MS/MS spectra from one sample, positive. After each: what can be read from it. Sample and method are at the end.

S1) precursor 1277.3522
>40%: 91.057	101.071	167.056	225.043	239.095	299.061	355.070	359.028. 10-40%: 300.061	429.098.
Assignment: Reads as siloxane background ion. RT = 411 s

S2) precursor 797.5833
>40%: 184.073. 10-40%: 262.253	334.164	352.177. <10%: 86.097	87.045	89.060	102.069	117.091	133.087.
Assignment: Tentative composition C44H82N2O8P+. Another ion of the same compound would help confirm this. RT = 366 s.
Peaks:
262.253 C18H32N+
184.073 C5H15NO4P+
117.091 C6H13O2+
87.045 C4H7O2+
86.097 C5H12N+

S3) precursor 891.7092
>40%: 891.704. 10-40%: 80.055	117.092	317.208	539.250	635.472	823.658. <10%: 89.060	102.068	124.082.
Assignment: Tentative composition C57H95O7+. Another ion of the same compound would help confirm this. RT = 401 s

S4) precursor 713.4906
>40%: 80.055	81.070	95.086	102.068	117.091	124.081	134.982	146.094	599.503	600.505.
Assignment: Fragments with one fitting formula: 117.091 C6H13O2+, 95.086 C7H11+, 81.070 C6H9+. No formula scored well. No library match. RT = 416 s

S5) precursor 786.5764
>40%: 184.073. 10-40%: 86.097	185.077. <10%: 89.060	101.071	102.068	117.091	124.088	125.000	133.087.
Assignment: Fragments with one fitting formula: 117.091 C6H13O2+, 101.071 C4H9N2O+, 89.060 C4H9O2+, 86.097 C5H12N+. No formula scored well. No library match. RT = 384 s

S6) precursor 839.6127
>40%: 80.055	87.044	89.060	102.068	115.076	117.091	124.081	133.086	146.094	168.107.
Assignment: Fragments with one fitting formula: 133.086 C6H13O3+, 117.091 C6H13O2+, 115.076 C6H11O2+, 89.060 C4H9O2+, 87.044 C4H7O2+. Commonly read as 133.086 (polyethylene glycol unit), 89.060 (polyethylene glycol unit), though other structures fit. No formula scored well. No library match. RT = 384 s

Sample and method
Species: Zea mays
Instrument: Q-Exactive
Preparation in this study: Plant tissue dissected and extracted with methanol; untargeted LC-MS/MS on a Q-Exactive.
Treatment: untreated control
Material: corn plant tissue
Extract: methanol
Data set: Corn-Bacillus Interaction V
